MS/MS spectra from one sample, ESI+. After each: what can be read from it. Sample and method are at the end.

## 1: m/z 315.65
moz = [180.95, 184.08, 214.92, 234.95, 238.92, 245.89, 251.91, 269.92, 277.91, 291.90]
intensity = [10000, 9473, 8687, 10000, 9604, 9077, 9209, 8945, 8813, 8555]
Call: Likely inorganic or metal-containing ion. Elutes at 6.3 min.

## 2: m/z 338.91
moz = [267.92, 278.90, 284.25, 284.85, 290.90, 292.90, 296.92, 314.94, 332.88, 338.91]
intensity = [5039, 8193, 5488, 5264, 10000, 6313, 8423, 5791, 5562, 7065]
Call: Likely inorganic or metal-containing ion. Elutes at 5.4 min.

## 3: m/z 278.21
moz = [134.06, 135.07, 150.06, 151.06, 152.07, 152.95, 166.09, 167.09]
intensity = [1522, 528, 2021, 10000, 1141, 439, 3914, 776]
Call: Likely 2-Ethylhexyl 4-(dimethylamino)benzoate, CCCCC(CC)COC(=O)c1ccc(N(C)C)cc1 (C17H27NO2, [M+H]+). Likely class: Benzene and substituted derivatives. Elutes at 7.6 min.
Ranked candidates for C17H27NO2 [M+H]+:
- 89% 2-Ethylhexyl 4-(dimethylamino)benzoate, CCCCC(CC)COC(=O)c1ccc(N(C)C)cc1
- 11% not listed

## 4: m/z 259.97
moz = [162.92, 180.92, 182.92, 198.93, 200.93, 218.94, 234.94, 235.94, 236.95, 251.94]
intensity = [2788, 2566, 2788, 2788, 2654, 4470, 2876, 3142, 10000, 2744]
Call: Likely inorganic or metal-containing ion. Elutes at 7.2 min.

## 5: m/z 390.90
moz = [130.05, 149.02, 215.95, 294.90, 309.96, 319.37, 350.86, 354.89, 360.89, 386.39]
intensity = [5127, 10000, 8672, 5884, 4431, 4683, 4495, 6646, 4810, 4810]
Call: Likely inorganic or metal-containing ion. Elutes at 1.7 min.

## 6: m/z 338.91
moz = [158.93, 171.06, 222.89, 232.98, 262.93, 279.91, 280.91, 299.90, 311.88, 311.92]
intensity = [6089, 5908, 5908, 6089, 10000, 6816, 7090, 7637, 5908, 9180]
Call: Likely inorganic or metal-containing ion. Elutes at 5.3 min.

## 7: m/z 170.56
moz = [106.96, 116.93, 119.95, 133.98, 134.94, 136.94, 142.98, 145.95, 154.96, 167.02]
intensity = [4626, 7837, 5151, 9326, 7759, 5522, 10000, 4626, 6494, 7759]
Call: Likely inorganic or metal-containing ion. Elutes at 2.9 min.

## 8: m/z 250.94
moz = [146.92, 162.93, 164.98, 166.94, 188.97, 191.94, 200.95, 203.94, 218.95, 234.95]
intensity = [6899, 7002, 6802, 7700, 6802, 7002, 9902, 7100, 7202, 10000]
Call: Likely inorganic or metal-containing ion. Elutes at 4.6 min.

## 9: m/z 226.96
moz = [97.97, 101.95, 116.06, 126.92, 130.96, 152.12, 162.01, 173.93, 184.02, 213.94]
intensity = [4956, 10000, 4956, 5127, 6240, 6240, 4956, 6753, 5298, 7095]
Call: Likely inorganic or metal-containing ion. Elutes at 5.2 min.

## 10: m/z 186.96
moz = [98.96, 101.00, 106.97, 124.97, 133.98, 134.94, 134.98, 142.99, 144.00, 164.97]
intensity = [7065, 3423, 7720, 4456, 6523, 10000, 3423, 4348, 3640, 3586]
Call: Likely inorganic or metal-containing ion. Elutes at 2.1 min.

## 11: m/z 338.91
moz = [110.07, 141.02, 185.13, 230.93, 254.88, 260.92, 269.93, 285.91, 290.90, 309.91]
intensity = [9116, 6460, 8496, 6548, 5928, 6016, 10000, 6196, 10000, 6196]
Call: Likely inorganic or metal-containing ion. Elutes at 1.9 min.

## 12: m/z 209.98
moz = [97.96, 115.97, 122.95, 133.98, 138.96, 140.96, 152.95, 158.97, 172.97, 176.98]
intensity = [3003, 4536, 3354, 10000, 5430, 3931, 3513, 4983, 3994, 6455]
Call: Likely inorganic or metal-containing ion. Elutes at 3.4 min.

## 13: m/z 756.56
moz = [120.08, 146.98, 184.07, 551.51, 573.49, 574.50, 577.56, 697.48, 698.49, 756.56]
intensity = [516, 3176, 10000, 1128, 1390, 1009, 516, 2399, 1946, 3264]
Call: Tentatively the lipid PC 34:3 (C42H78NO8P, [M+H]+). A better scan would help confirm this. Elutes at 7.6 min.

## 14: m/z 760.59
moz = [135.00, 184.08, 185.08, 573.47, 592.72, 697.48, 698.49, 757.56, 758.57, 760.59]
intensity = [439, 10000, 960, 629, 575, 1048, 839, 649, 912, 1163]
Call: Tentatively the lipid PC 34:1 (C42H82NO8P, [M+H]+). A better scan would help confirm this. Elutes at 7.2 min.

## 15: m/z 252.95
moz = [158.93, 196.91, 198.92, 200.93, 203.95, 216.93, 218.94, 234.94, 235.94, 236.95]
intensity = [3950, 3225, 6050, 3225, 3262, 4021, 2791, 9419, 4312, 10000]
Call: Likely inorganic or metal-containing ion. Elutes at 2.3 min.

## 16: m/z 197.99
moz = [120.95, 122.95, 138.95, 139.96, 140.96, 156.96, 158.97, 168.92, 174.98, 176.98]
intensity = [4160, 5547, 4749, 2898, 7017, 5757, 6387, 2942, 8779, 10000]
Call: Likely inorganic or metal-containing ion. Elutes at 6.7 min.

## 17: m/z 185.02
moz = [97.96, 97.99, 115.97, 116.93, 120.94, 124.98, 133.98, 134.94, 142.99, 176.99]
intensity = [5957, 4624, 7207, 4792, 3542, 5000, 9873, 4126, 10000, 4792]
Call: Likely inorganic or metal-containing ion. Elutes at 2.6 min.

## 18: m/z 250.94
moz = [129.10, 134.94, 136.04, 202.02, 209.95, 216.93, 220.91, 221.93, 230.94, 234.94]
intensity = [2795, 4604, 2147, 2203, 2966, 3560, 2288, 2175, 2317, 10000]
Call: Likely inorganic or metal-containing ion. Elutes at 1.6 min.

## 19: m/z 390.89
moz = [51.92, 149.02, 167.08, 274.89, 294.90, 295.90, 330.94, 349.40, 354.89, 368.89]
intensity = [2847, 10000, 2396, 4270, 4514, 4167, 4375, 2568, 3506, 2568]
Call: Likely inorganic or metal-containing ion. Elutes at 2.2 min.

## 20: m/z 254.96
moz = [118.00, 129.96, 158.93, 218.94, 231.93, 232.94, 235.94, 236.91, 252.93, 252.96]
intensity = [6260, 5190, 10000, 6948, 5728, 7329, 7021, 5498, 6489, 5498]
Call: Likely inorganic or metal-containing ion. Elutes at 4.6 min.

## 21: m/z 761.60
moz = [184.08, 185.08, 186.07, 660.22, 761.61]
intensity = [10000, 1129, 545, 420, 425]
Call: Tentatively the lipid PC 34:1 (C42H82NO8P, [M+H]+). The selected precursor is its M+1 isotope peak. Elutes at 7.2 min.

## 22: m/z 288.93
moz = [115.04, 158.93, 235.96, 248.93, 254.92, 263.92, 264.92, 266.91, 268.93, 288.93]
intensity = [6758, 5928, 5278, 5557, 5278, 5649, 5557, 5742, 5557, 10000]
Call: Likely inorganic or metal-containing ion. Elutes at 4.9 min.

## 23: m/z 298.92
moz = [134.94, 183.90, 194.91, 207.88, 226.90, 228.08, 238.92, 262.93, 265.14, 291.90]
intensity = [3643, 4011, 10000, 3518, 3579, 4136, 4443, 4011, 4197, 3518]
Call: Likely inorganic or metal-containing ion. Elutes at 5.9 min.

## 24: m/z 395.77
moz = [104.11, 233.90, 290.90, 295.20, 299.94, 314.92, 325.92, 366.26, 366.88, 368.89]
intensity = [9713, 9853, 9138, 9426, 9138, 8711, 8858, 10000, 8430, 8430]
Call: Likely inorganic or metal-containing ion. Elutes at 6.5 min.

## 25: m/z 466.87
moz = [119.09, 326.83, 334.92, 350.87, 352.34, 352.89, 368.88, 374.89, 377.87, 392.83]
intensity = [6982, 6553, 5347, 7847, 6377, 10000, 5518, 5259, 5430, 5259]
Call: Likely inorganic or metal-containing ion. Elutes at 5.8 min.

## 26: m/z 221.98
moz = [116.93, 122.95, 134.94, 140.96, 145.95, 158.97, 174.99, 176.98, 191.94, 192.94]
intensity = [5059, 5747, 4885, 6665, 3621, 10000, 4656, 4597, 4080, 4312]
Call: Likely inorganic or metal-containing ion. Elutes at 4.8 min.

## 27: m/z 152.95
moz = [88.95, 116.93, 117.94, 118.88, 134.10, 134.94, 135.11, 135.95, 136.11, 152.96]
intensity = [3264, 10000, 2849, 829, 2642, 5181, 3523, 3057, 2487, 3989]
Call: Likely inorganic or metal-containing ion. Elutes at 1.6 min.

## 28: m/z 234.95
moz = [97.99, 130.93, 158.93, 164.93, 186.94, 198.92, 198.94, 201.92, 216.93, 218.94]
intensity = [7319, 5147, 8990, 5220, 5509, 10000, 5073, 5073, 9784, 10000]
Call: Likely inorganic or metal-containing ion. Elutes at 2.2 min.

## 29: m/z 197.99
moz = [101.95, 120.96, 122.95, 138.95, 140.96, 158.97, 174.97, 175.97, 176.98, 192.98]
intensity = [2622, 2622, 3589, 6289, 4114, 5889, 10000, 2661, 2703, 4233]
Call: Likely inorganic or metal-containing ion. Elutes at 7.2 min.

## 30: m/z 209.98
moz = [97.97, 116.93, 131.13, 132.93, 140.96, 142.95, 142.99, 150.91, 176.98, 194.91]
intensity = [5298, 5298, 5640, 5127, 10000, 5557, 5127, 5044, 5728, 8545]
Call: Likely inorganic or metal-containing ion. Elutes at 6.2 min.

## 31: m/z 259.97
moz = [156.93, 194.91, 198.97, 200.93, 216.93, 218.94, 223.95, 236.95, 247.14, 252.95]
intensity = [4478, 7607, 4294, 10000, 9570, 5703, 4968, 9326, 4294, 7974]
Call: Likely inorganic or metal-containing ion. Elutes at 6.7 min.

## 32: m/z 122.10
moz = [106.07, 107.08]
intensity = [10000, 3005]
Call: Tentatively N,N-Dimethylaniline, CN(C)c1ccccc1 (C8H11N, [M+H]+). A better scan would help confirm this. Elutes at 7.3 min.
Ranked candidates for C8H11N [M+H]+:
- 59% N,N-Dimethylaniline, CN(C)c1ccccc1
- 41% not listed

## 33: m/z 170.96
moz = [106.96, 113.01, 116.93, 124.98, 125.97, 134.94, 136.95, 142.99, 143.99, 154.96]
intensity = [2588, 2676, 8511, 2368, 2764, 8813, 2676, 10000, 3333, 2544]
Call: Likely inorganic or metal-containing ion. Elutes at 3.4 min.

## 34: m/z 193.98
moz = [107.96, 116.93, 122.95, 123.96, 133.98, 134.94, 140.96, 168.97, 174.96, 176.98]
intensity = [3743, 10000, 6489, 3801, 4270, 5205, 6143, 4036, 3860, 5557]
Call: Likely inorganic or metal-containing ion. Elutes at 2.0 min.

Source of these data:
Sample origin: Homo sapiens
Mass spectrometer: maXis
This injection: clinical group: cystic fibrosis; method: Bruker maXis qTOF, positive mode, LC-MS/MS; extract: ethyl acetate then methanol; material: sputum
Project: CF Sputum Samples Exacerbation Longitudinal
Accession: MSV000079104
